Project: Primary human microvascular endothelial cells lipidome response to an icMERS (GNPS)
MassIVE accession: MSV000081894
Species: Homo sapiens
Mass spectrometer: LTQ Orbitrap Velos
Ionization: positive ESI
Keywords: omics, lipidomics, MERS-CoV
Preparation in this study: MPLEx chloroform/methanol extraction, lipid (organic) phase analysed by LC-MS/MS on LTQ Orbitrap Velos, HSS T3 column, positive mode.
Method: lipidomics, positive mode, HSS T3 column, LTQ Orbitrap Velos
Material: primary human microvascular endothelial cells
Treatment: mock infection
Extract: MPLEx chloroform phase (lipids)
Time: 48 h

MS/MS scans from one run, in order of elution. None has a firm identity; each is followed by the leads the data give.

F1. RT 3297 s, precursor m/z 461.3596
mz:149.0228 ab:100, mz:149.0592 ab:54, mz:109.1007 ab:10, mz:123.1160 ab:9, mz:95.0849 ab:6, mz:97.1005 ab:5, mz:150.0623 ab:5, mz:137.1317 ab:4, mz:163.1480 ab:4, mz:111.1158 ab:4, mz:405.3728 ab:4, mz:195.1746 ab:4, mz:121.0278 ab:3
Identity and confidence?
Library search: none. Formula: undetermined. Low-mass fragments fit 123.1160 C9H15+, 109.1007 C8H13+, 97.1005 C7H13+, 95.0849 C7H11+.

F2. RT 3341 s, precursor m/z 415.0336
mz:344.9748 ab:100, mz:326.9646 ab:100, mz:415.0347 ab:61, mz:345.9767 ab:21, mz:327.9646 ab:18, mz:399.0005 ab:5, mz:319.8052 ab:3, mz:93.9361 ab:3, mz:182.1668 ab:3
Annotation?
Reads as inorganic or metal-containing ion.

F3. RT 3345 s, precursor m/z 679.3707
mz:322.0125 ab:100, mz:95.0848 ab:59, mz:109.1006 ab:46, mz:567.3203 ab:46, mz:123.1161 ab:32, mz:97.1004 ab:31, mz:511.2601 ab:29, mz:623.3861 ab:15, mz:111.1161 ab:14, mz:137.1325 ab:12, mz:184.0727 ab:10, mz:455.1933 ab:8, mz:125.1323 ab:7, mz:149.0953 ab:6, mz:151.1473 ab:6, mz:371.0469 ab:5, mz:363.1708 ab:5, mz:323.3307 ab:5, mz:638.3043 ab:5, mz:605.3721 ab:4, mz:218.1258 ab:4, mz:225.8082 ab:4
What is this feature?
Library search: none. Formula: undetermined. Low-mass fragments fit 151.1473 C11H19+, 137.1325 C10H17+, 125.1323 C9H17+, 123.1161 C9H15+, 111.1161 C8H15+, 109.1006 C8H13+, 97.1004 C7H13+, 95.0848 C7H11+.

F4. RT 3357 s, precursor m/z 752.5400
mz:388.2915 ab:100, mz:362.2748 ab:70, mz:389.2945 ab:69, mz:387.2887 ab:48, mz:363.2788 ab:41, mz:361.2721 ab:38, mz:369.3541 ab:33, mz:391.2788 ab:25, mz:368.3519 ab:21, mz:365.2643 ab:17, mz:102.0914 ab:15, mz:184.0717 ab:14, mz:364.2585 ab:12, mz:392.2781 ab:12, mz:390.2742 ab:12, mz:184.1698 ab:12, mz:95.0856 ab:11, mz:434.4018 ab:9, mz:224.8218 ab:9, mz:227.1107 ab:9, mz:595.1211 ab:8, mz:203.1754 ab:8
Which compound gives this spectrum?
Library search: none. Formula: undetermined. Low-mass fragments fit 102.0914 C5H12NO+, 95.0856 C7H11+.

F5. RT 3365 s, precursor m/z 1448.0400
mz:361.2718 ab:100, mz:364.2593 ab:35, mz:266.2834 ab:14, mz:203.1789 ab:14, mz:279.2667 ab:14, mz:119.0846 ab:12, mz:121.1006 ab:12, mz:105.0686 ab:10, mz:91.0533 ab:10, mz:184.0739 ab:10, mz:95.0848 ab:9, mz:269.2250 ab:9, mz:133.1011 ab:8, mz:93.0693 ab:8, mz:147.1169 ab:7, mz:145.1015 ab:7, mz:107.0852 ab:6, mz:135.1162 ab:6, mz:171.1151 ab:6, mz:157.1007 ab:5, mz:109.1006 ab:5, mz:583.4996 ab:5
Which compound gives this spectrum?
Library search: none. Formula: undetermined. Low-mass fragments fit 157.1007 C12H13+, 147.1169 C11H15+, 135.1162 C10H15+, 133.1011 C10H13+, 121.1006 C9H13+, 119.0846 C9H11+, 109.1006 C8H13+, 107.0852 C8H11+, 105.0686 C8H9+, 95.0848 C7H11+, 93.0693 C7H9+, 91.0533 C7H7+.

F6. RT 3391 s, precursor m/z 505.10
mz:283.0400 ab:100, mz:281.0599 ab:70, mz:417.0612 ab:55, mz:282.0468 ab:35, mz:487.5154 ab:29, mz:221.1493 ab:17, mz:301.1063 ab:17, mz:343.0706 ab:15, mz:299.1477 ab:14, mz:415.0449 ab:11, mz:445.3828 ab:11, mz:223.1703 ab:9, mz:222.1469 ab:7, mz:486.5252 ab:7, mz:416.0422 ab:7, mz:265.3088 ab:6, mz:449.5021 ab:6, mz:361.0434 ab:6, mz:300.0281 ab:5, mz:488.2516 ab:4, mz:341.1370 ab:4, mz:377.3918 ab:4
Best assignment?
Reads as siloxane background ion. A better scan would help confirm this.

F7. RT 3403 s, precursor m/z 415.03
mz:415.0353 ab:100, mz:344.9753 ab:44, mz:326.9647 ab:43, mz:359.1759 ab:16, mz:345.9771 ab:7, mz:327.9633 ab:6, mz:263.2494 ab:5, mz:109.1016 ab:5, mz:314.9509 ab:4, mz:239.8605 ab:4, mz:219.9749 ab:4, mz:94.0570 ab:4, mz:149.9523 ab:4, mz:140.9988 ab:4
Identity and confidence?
Reads as inorganic or metal-containing ion.

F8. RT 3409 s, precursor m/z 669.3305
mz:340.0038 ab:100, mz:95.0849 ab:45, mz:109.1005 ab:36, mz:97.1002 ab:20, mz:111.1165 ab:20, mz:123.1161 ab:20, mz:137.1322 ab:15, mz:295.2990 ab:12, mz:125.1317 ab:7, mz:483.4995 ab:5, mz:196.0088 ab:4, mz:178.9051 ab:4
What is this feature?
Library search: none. Formula: undetermined. Low-mass fragments fit 137.1322 C10H17+, 125.1317 C9H17+, 123.1161 C9H15+, 111.1165 C8H15+, 109.1005 C8H13+, 97.1002 C7H13+, 95.0849 C7H11+.

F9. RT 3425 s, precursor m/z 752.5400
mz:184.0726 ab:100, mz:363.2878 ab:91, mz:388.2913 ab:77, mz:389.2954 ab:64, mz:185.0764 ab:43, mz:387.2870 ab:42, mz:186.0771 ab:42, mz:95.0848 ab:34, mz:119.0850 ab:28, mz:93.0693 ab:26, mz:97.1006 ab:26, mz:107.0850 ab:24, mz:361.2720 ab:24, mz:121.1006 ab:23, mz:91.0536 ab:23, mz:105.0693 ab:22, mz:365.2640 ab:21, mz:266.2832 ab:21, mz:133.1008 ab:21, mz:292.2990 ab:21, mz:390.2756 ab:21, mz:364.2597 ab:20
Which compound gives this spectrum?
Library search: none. Formula: undetermined. Low-mass fragments fit 133.1008 C10H13+, 121.1006 C9H13+, 119.0850 C9H11+, 107.0850 C8H11+, 105.0693 C8H9+, 97.1006 C7H13+, 95.0848 C7H11+, 93.0693 C7H9+, 91.0536 C7H7+.

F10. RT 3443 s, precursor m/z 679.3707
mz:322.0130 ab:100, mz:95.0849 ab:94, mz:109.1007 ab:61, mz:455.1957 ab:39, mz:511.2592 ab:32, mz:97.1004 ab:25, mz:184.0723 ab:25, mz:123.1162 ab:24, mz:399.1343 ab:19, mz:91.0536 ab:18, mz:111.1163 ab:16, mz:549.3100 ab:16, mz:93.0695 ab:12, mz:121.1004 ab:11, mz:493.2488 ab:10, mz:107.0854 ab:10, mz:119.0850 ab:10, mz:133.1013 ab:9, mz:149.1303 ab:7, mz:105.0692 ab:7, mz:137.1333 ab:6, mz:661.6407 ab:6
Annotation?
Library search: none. Formula: undetermined. Low-mass fragments fit 133.1013 C10H13+, 123.1162 C9H15+, 121.1004 C9H13+, 119.0850 C9H11+, 111.1163 C8H15+, 109.1007 C8H13+, 107.0854 C8H11+, 105.0692 C8H9+, 97.1004 C7H13+, 95.0849 C7H11+, 93.0695 C7H9+, 91.0536 C7H7+.

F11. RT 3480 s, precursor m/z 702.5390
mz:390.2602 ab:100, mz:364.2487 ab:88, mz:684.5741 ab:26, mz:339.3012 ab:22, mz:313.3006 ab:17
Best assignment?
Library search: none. Formula: undetermined.

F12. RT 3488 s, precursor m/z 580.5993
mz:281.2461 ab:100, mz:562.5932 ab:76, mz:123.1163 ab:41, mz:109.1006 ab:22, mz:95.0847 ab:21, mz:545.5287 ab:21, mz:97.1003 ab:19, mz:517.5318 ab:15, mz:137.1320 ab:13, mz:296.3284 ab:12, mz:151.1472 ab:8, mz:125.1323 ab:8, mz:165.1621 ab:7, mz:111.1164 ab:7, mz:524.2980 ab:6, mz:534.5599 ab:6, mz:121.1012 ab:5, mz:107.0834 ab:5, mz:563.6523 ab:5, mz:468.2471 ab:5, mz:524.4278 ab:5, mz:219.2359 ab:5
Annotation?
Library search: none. Formula: undetermined. Low-mass fragments fit 151.1472 C11H19+, 137.1320 C10H17+, 125.1323 C9H17+, 123.1163 C9H15+, 121.1012 C9H13+, 111.1164 C8H15+, 109.1006 C8H13+, 97.1003 C7H13+, 95.0847 C7H11+.

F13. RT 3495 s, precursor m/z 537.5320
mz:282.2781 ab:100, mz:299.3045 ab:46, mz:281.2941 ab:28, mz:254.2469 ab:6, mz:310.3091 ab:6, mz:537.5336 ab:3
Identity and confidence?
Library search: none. Formula: undetermined.

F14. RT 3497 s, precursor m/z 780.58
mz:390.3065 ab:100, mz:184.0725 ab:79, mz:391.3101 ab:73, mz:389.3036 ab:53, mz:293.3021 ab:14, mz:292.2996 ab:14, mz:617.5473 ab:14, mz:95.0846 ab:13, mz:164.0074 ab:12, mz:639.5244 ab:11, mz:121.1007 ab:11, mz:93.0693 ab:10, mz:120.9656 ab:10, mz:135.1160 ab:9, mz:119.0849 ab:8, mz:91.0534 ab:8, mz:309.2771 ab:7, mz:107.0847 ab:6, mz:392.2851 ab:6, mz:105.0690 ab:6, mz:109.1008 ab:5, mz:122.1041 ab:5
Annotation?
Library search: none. Formula: undetermined. Low-mass fragments fit 135.1160 C10H15+, 121.1007 C9H13+, 119.0849 C9H11+, 109.1008 C8H13+, 107.0847 C8H11+, 105.0690 C8H9+, 95.0846 C7H11+, 93.0693 C7H9+, 91.0534 C7H7+.

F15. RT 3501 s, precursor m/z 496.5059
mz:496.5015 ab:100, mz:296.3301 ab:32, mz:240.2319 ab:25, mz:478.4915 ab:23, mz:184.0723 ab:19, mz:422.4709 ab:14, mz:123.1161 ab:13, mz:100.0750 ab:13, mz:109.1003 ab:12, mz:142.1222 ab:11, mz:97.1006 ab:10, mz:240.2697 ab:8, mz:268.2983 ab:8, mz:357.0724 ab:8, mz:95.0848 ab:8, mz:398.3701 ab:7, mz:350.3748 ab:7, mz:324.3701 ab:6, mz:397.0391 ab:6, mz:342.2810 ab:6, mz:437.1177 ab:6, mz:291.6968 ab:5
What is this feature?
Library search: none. Formula: undetermined. Low-mass fragments fit 142.1222 C8H16NO+, 123.1161 C9H15+, 109.1003 C8H13+, 97.1006 C7H13+, 95.0848 C7H11+.

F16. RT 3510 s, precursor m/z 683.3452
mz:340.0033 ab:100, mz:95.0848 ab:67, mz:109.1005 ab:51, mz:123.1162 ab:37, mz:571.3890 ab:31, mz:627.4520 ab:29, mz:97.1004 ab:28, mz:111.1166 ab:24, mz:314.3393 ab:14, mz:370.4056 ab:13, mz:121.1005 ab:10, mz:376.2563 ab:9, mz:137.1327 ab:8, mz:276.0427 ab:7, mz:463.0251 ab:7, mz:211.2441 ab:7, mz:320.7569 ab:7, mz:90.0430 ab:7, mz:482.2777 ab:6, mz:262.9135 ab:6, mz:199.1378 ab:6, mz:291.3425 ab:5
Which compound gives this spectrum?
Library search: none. Formula: undetermined. Low-mass fragments fit 137.1327 C10H17+, 123.1162 C9H15+, 121.1005 C9H13+, 111.1166 C8H15+, 109.1005 C8H13+, 97.1004 C7H13+, 95.0848 C7H11+.

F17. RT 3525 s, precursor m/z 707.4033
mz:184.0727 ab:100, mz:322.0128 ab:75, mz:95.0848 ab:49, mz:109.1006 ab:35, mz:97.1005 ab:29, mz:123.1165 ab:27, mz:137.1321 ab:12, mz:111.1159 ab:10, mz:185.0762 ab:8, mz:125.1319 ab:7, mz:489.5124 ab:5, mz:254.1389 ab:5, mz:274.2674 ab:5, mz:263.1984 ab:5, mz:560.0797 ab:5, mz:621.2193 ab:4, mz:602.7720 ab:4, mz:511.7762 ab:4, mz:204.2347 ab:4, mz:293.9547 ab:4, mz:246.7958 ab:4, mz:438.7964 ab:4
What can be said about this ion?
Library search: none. Formula: undetermined. Low-mass fragments fit 137.1321 C10H17+, 125.1319 C9H17+, 123.1165 C9H15+, 111.1159 C8H15+, 109.1006 C8H13+, 97.1005 C7H13+, 95.0848 C7H11+.

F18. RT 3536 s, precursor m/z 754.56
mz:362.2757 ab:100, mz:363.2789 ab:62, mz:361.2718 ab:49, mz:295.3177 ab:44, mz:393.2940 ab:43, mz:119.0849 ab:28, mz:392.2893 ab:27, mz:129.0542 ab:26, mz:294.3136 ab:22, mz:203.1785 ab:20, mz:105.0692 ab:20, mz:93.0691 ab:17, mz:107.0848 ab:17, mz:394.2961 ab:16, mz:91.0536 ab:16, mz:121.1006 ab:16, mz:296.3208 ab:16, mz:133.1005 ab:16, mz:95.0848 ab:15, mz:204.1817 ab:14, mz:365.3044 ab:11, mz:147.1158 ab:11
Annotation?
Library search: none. Formula: undetermined. Low-mass fragments fit 147.1158 C11H15+, 133.1005 C10H13+, 121.1006 C9H13+, 119.0849 C9H11+, 107.0848 C8H11+, 105.0692 C8H9+, 95.0848 C7H11+, 93.0691 C7H9+, 91.0536 C7H7+.

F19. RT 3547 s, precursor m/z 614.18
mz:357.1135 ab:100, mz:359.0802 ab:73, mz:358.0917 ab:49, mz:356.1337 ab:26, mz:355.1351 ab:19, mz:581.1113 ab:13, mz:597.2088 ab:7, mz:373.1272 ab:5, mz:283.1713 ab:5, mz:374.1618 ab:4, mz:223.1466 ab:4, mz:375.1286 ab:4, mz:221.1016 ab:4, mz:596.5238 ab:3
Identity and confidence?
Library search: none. Formula: undetermined.

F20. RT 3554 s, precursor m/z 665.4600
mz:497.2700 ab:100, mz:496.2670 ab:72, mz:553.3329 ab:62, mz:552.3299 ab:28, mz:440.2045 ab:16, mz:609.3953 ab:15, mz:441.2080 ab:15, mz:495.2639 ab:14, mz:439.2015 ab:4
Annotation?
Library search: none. Formula: undetermined.

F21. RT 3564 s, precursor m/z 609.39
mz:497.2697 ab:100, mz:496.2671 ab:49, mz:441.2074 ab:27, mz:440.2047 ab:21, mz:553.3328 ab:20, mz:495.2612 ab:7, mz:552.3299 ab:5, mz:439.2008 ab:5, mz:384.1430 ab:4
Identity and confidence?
Ion formula probably C38H56O4P+. The selected precursor is its M+2 isotope peak.

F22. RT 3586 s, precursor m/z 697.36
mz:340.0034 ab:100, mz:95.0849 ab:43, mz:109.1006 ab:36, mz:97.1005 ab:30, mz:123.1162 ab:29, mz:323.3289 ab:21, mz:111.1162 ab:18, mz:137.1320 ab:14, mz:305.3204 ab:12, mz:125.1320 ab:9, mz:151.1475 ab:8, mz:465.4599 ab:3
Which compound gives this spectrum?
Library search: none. Formula: undetermined. Low-mass fragments fit 151.1475 C11H19+, 137.1320 C10H17+, 125.1320 C9H17+, 123.1162 C9H15+, 111.1162 C8H15+, 109.1006 C8H13+, 97.1005 C7H13+, 95.0849 C7H11+.
